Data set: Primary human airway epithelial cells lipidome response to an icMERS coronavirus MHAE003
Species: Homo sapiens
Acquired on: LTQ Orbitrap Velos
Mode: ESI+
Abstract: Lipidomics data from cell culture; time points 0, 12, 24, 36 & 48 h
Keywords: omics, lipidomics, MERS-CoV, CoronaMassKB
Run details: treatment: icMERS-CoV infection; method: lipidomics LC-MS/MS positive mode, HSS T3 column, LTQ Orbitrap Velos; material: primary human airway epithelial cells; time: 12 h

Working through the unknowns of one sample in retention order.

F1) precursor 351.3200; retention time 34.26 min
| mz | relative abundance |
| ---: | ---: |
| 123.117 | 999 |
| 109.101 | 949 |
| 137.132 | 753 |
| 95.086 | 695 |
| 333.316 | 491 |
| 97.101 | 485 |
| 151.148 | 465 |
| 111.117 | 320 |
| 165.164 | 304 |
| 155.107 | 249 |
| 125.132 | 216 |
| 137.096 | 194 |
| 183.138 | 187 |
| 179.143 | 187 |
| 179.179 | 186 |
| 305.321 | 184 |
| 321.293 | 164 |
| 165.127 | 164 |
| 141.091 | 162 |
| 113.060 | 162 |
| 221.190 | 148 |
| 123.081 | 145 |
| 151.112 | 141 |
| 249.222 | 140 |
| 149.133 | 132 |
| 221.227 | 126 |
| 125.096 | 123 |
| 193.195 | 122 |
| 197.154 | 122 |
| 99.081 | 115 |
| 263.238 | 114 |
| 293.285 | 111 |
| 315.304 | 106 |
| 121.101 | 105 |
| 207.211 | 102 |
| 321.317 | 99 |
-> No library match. No formula scored well. Low-mass fragments fit 151.148 C11H19+, 149.133 C11H17+, 137.132 C10H17+, 125.132 C9H17+, 123.117 C9H15+, 123.081 C8H11O+, 121.101 C9H13+, 111.117 C8H15+, 109.101 C8H13+, 97.101 C7H13+, 95.086 C7H11+.

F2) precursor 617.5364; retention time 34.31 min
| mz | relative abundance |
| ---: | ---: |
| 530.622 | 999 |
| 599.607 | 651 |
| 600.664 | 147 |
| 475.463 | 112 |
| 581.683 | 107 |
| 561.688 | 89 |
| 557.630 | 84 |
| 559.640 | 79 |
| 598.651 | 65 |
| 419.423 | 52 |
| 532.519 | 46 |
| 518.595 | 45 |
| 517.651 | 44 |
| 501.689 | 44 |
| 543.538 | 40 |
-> Likely inorganic or metal-containing ion. Estimated probability 0.65.

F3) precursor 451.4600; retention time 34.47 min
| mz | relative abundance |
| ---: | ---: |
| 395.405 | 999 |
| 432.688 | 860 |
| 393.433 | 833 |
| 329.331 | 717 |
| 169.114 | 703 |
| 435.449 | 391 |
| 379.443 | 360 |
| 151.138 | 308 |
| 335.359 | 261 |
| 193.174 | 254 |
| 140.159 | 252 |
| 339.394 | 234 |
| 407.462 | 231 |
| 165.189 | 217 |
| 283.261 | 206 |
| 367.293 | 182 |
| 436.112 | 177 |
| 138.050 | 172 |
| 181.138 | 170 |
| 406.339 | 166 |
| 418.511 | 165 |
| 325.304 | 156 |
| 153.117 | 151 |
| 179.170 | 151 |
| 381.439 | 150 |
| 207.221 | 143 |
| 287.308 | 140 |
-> The ion is C29H59N2O+. A better scan would help confirm this.

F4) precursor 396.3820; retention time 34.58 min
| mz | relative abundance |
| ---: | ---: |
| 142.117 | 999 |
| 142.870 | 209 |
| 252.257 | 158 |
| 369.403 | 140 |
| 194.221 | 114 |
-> The ion is C25H50NO2+. A better scan would help confirm this. Much of the strong signal is not assigned to this ion.

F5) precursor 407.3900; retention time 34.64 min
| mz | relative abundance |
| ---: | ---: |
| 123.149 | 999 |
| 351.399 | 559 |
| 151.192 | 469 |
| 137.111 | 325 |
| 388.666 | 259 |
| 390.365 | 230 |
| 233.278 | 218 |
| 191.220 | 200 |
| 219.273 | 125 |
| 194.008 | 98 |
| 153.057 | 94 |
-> The ion is C27H51O2+. A better scan would help confirm this. Much of the strong signal is not assigned to this ion.

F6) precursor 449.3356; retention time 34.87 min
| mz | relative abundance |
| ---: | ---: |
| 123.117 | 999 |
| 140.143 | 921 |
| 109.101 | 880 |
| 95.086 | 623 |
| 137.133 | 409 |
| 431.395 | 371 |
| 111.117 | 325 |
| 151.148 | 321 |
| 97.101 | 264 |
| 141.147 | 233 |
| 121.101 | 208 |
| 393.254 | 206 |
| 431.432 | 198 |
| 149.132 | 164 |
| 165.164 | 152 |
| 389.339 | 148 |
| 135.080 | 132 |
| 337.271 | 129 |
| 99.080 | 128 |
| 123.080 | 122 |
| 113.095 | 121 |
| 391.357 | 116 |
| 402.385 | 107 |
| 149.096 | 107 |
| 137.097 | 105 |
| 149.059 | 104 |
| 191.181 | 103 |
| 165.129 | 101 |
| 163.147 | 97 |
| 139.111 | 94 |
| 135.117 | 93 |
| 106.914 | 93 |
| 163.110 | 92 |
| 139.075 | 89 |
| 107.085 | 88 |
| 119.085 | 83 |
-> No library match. Candidate ion formulas, none certain: C26H45N2O4+ (score 0.34, explains 79%). Low-mass fragments fit 165.164 C12H21+, 165.129 C11H17O+, 163.147 C12H19+, 151.148 C11H19+, 149.132 C11H17+, 140.143 C9H18N+, 137.133 C10H17+, 137.097 C9H13O+, 135.117 C10H15+, 123.117 C9H15+, 121.101 C9H13+, 119.085 C9H11+, 111.117 C8H15+, 109.101 C8H13+, 107.085 C8H11+, 97.101 C7H13+, 95.086 C7H11+.

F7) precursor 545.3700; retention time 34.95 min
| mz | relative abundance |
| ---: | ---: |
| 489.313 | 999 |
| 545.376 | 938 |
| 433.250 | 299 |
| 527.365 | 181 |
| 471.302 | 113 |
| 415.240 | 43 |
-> Best ion formula, uncertain: C33H54O4P+. Estimated probability 0.68.
Assigned peaks: 545.376 = C33H54O4P+ (precursor); 527.365 = C33H52O3P+ loss of H2O; 489.313 = C29H46O4P+ loss of C4H8; 471.302 = C29H44O3P+ loss of C4H10O; 433.250 = C25H38O4P+; 415.240 = C25H36O3P+

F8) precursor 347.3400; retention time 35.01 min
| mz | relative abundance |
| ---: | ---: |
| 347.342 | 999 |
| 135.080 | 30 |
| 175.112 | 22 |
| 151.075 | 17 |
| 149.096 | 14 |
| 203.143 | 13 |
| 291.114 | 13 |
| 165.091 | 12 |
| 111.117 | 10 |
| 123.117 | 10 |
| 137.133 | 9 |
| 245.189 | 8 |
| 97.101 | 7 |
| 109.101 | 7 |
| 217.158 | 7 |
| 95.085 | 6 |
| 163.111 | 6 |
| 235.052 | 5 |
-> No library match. No formula scored well. Low-mass fragments fit 137.133 C10H17+, 123.117 C9H15+, 111.117 C8H15+, 109.101 C8H13+, 97.101 C7H13+, 95.085 C7H11+.

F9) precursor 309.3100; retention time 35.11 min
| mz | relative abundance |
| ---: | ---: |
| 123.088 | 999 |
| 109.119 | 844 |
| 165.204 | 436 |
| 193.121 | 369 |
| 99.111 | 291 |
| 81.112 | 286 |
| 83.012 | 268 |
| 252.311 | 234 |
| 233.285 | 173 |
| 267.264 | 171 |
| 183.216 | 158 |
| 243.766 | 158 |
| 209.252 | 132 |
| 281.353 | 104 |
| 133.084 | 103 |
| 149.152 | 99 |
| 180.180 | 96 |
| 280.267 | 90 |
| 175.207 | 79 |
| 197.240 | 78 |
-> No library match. No formula scored well. Losses from the precursor: C3H6 to 267.264. Low-mass fragments fit 83.012 C4H3O2+.

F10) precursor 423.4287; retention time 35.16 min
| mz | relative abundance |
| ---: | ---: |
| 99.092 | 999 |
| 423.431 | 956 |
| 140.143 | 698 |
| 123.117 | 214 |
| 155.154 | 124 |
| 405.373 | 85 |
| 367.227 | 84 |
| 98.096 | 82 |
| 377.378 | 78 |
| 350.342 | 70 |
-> [M+H]+ of C27H54N2O; a weak lead is N-(2,2,6,6-tetramethylpiperidin-4-yl)octadecanamide, CCCCCCCCCCCCCCCCCC(=O)NC1CC(C)(C)NC(C)(C)C1 or something close to it. Estimated probability 0.65.
Assigned peaks: 423.431 = C27H55N2O+ (precursor); 377.378 = C26H49O+ loss of CH6N2; 350.342 = C23H44NO+ loss of C4H11N; 155.154 = C9H19N2+; 140.143 = C9H18N+; 123.117 = C9H15+; 99.092 = C5H11N2+; 98.096 = C6H12N+
Ranked candidates for C27H54N2O [M+H]+: N-(2,2,6,6-tetramethylpiperidin-4-yl)octadecanamide, CCCCCCCCCCCCCCCCCC(=O)NC1CC(C)(C)NC(C)(C)C1, p=65%; none of these, p=35%

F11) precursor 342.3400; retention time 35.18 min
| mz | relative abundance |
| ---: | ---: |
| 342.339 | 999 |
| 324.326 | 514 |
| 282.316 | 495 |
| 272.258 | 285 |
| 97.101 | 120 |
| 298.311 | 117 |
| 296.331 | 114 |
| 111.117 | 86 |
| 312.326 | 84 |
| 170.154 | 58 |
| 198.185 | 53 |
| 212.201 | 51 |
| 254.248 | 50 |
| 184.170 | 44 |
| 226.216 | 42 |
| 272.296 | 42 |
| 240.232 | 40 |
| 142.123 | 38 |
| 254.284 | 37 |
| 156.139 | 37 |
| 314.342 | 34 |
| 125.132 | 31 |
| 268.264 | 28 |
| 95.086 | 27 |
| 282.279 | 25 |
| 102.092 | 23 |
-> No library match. No formula scored well. Low-mass fragments fit 125.132 C9H17+, 111.117 C8H15+, 97.101 C7H13+, 95.086 C7H11+.

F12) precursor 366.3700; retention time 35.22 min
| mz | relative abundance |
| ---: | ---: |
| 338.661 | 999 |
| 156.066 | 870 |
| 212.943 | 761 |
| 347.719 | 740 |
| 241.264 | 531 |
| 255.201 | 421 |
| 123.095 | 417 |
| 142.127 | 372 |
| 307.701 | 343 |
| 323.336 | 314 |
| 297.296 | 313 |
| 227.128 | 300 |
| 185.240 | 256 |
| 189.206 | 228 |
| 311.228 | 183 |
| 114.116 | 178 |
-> The ion is C24H48NO+. A better scan would help confirm this. Much of the strong signal is not assigned to this ion.

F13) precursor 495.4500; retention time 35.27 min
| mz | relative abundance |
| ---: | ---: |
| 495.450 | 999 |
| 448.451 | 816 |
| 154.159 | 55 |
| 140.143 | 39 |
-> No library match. Candidate ion formulas, none certain: C30H59N2O3+ (score 0.51, explains 93%). The first would be C30H58N2O3 as [M+H]+. Assuming C30H59N2O3+: peaks explained: 154.159 C10H20N+, 140.143 C9H18N+.

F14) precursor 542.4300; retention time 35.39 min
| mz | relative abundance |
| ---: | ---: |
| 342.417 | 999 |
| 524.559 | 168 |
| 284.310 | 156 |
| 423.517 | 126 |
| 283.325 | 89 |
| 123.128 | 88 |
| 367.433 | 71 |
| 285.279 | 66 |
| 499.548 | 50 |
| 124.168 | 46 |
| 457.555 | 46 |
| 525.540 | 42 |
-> Best ion formula, uncertain: C31H58NO6+. The selected precursor is its M+2 isotope peak.

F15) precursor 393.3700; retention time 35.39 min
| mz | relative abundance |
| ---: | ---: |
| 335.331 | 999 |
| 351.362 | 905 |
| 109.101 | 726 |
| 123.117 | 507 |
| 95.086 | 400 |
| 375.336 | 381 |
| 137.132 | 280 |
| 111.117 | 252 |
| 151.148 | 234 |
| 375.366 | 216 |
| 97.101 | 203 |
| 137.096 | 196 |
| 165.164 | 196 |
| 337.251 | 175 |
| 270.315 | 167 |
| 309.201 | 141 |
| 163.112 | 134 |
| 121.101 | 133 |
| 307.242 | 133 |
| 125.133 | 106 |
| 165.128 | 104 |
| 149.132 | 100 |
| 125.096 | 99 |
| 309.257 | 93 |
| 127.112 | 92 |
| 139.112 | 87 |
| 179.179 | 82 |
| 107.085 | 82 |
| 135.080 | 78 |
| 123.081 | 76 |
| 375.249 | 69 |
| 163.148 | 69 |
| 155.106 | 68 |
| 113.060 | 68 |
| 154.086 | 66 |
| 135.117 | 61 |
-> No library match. Candidate ion formulas, none certain: C26H49O2+ (score 0.17, explains 75%). Low-mass fragments fit 165.164 C12H21+, 163.148 C12H19+, 151.148 C11H19+, 149.132 C11H17+, 137.132 C10H17+, 135.117 C10H15+, 125.133 C9H17+, 123.117 C9H15+, 123.081 C8H11O+, 121.101 C9H13+, 111.117 C8H15+, 109.101 C8H13+, 107.085 C8H11+, 97.101 C7H13+, 95.086 C7H11+.
